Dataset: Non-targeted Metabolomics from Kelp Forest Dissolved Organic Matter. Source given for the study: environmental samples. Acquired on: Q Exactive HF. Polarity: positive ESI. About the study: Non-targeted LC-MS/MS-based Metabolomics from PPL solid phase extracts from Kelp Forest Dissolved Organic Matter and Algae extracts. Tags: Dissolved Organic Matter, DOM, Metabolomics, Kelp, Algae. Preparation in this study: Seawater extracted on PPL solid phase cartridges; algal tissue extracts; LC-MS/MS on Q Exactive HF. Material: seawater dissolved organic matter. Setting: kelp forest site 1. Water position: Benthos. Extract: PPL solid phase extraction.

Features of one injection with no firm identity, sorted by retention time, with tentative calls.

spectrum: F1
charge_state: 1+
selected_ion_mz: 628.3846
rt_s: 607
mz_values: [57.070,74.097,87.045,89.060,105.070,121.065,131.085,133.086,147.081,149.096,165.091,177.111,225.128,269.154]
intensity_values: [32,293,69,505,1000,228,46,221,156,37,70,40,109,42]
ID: Best ion formula, uncertain: C36H54NO8+. A better scan would help confirm this. Estimated probability 0.76.
Peak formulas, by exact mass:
  87.045 = C4H7O2+
  105.070 = C8H9+
  121.065 = C8H9O+
  131.085 = C10H11+
  147.081 = C10H11O+
  165.091 = C10H13O2+
  225.128 = C16H17O+
  269.154 = C18H21O2+

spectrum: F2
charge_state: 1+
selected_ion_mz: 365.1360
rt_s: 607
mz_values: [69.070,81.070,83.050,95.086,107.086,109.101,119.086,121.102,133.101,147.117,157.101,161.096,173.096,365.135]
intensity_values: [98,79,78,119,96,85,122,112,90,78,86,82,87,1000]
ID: Likely Di(propylene glycol) dibenzoate, CC(COCC(C)OC(=O)c1ccccc1)OC(=O)c1ccccc1 or a close isomer (C20H22O5, [M+Na]+). Likely class: Benzene and substituted derivatives. This ion alone may not settle the call. Estimated probability 0.75.
Peak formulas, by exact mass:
  69.070 = C5H9+
  81.070 = C6H9+
  83.050 = C5H7O+
  95.086 = C7H11+
  107.086 = C8H11+
  109.101 = C8H13+
  119.086 = C9H11+
  121.102 = C9H13+
  133.101 = C10H13+
  147.117 = C11H15+
  157.101 = C12H13+
  161.096 = C11H13O+
  173.096 = C12H13O+
  365.135 = C20H22NaO5+ precursor

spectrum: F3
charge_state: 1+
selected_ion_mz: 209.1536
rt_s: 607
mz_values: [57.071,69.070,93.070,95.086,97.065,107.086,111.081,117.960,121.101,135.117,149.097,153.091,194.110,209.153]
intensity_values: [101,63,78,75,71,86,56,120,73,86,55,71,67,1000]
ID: Composition C13H21O2+; not identified further. Estimated probability 0.99.
Peak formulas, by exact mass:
  57.071 = C4H9+
  69.070 = C5H9+
  93.070 = C7H9+
  95.086 = C7H11+
  97.065 = C6H9O+
  107.086 = C8H11+
  111.081 = C7H11O+ (C6H10O lost)
  121.101 = C9H13+ (C4H8O2 lost)
  135.117 = C10H15+ (C3H6O2 lost)
  149.097 = C10H13O+ (C3H8O lost)
  153.091 = C9H13O2+ (C4H8 lost)
  209.153 = C13H21O2+ precursor

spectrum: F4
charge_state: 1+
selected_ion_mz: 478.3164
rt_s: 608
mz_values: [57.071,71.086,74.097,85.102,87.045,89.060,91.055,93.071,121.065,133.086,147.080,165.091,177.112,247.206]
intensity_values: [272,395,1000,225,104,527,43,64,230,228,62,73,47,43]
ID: Best ion formula, uncertain: C27H44NO6+. Estimated probability 0.75.
Peak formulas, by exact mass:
  57.071 = C4H9+
  71.086 = C5H11+
  74.097 = C4H12N+
  85.102 = C6H13+
  87.045 = C4H7O2+
  91.055 = C7H7+
  93.071 = C7H9+
  121.065 = C8H9O+
  147.080 = C10H11O+
  165.091 = C10H13O2+
  247.206 = C17H27O+

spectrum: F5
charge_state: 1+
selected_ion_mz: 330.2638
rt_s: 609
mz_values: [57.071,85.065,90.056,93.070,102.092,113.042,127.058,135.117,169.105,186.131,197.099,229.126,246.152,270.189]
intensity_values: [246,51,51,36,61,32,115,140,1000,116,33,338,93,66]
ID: Best ion formula, uncertain: C18H36NO4+. Some main peaks are unassigned, so the spectrum may be mixed.

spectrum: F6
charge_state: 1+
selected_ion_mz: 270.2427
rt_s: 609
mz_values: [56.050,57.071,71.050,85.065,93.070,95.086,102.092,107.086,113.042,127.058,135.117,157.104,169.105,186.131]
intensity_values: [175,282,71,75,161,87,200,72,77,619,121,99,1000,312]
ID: Best ion formula, uncertain: C16H32NO2+. Some main peaks are unassigned, so the spectrum may be mixed.

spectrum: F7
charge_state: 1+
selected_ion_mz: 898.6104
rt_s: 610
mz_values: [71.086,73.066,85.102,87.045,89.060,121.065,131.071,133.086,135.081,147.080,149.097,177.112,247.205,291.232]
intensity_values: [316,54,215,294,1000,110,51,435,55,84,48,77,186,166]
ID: [M+NH4]+ of C45H84O16; a weak lead is CCCCCCCCCc1ccc(OCCOCCOCCOCCOCCOCCOCCOCCOCCOCCOCCOCCOCCOCCOCCO)cc1 or something close to it. Estimated probability 0.52.
Peak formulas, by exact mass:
  71.086 = C5H11+
  73.066 = C4H9O+
  85.102 = C6H13+
  87.045 = C4H7O2+
  89.060 = C4H9O2+
  121.065 = C8H9O+
  131.071 = C6H11O3+
  133.086 = C6H13O3+
  135.081 = C9H11O+
  147.080 = C10H11O+
  149.097 = C10H13O+
  177.112 = C8H17O4+
  247.205 = C17H27O+
  291.232 = C19H31O2+
Ranked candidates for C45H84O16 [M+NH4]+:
  0.39 CCCCCCCCCc1ccc(OCCOCCOCCOCCOCCOCCOCCOCCOCCOCCOCCOCCOCCOCCOCCO)cc1
  0.04 CCC(C)CCC(CC)c1ccc(OCCOCCOCCOCCOCCOCCOCCOCCOCCOCCOCCOCCOCCOCCOCCO)cc1
  0.57 other

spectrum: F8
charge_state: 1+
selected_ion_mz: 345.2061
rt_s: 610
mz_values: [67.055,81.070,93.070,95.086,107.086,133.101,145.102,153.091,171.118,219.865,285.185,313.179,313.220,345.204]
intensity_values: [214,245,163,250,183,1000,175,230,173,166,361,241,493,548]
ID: Mass differences fit C2H4O2 to 285.185. Low-mass fragments fit 171.118 C13H15+, 145.102 C11H13+, 133.101 C10H13+, 107.086 C8H11+, 95.086 C7H11+, 93.070 C7H9+, 81.070 C6H9+.

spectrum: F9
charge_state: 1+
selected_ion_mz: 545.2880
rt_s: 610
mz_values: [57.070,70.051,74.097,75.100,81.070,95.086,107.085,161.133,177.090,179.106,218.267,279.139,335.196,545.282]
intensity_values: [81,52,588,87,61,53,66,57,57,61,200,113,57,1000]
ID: Low-mass fragments fit 161.133 C12H17+, 107.085 C8H11+, 95.086 C7H11+, 81.070 C6H9+, 74.097 C4H12N+.

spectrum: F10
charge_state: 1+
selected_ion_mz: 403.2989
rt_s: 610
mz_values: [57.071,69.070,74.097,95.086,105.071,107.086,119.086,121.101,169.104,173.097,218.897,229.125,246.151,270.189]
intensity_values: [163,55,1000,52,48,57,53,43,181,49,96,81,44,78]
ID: Low-mass fragments fit 119.086 C9H11+, 107.086 C8H11+, 95.086 C7H11+, 74.097 C4H12N+, 69.070 C5H9+. Candidate ion formulas, none certain: C21H43N2O3S+ (score 0.08, explains 60%).

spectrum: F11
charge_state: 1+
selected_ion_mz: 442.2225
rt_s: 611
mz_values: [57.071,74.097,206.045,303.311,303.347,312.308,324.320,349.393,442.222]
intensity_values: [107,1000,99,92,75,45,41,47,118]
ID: Best ion formula, uncertain: C25H32NO6+. Estimated probability 0.82.
Peak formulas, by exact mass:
  57.071 = C4H9+
  74.097 = C4H12N+
  206.045 = C10H8NO4+
  442.222 = C25H32NO6+ precursor

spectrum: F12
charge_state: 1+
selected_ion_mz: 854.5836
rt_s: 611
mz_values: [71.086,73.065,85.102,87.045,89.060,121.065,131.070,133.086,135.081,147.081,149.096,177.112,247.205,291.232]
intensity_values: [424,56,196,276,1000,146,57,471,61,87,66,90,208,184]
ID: [M+NH4]+ of C43H80O15; a weak lead is CCCCCCCCCc1ccc(OCCOCCOCCOCCOCCOCCOCCOCCOCCOCCOCCOCCOCCOCCO)cc1 or something close to it. Likely class: Phenol ethers. Estimated probability 0.52.
Peak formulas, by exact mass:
  71.086 = C5H11+
  73.065 = C4H9O+
  85.102 = C6H13+
  87.045 = C4H7O2+
  89.060 = C4H9O2+
  121.065 = C8H9O+
  131.070 = C6H11O3+
  133.086 = C6H13O3+
  135.081 = C9H11O+
  147.081 = C10H11O+
  149.096 = C10H13O+
  177.112 = C8H17O4+
  247.205 = C17H27O+
  291.232 = C19H31O2+
Ranked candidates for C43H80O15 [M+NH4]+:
  0.33 CCCCCCCCCc1ccc(OCCOCCOCCOCCOCCOCCOCCOCCOCCOCCOCCOCCOCCOCCO)cc1
  0.06 CCC(C)CCC(CC)c1ccc(OCCOCCOCCOCCOCCOCCOCCOCCOCCOCCOCCOCCOCCOCCO)cc1
  0.04 CCCCCCC(C)(C)c1ccc(OCCOCCOCCOCCOCCOCCOCCOCCOCCOCCOCCOCCOCCOCCO)cc1
  0.57 other

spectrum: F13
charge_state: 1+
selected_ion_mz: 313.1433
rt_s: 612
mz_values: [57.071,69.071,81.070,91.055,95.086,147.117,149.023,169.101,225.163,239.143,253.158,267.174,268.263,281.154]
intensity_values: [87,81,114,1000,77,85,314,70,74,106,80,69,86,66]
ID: Likely Benzyl butyl phthalate, CCCCOC(=O)c1ccccc1C(=O)OCc1ccccc1 or a close isomer (C19H20O4, [M+H]+). Likely class: Benzene and substituted derivatives. Estimated probability 0.80.
Peak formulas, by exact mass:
  57.071 = C4H9+
  69.071 = C5H9+
  81.070 = C6H9+
  91.055 = C7H7+
  95.086 = C7H11+
  147.117 = C11H15+
  149.023 = C8H5O3+
  169.101 = C13H13+
  225.163 = C17H21+ (C2O4 lost)
  239.143 = C17H19O+ (C2H2O3 lost)
Ranked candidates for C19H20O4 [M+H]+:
  0.16 Benzyl butyl phthalate, CCCCOC(=O)c1ccccc1C(=O)OCc1ccccc1
  0.04 2-(1-phenylpentoxycarbonyl)benzoic acid, CCCCC(OC(=O)c1ccccc1C(=O)O)c1ccccc1
  0.03 1-O-benzyl 2-O-(2-methylpropyl) benzene-1,2-dicarboxylate, CC(C)COC(=O)c1ccccc1C(=O)OCc1ccccc1
  0.77 other

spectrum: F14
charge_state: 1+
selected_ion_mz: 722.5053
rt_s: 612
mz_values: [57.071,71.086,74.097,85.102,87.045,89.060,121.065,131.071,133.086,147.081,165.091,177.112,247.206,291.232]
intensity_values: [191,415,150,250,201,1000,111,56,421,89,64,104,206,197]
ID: [M+NH4]+ of C37H68O12; a weak lead is CCCCCCCCCc1ccc(OCCOCCOCCOCCOCCOCCOCCOCCOCCOCCOCCO)cc1 or something close to it. Likely class: Phenol ethers. Estimated probability 0.53.
Peak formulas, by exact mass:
  57.071 = C4H9+
  71.086 = C5H11+
  85.102 = C6H13+
  87.045 = C4H7O2+
  89.060 = C4H9O2+
  121.065 = C8H9O+
  131.071 = C6H11O3+
  133.086 = C6H13O3+
  147.081 = C10H11O+
  165.091 = C10H13O2+
  177.112 = C8H17O4+
  247.206 = C17H27O+
  291.232 = C19H31O2+
Ranked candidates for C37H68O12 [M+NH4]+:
  0.37 CCCCCCCCCc1ccc(OCCOCCOCCOCCOCCOCCOCCOCCOCCOCCOCCO)cc1
  0.11 CCCCCCC(C)(C)c1ccc(OCCOCCOCCOCCOCCOCCOCCOCCOCCOCCOCCO)cc1
  0.06 CCC(C)CCC(CC)c1ccc(OCCOCCOCCOCCOCCOCCOCCOCCOCCOCCOCCO)cc1
  0.46 other

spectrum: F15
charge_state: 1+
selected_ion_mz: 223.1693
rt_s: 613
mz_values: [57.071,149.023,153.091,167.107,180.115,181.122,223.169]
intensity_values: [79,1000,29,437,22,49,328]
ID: C14H23O2+; most likely C14H22O2 as [M+H]+. No structure assigned. Some main peaks are unassigned, so the spectrum may be mixed.
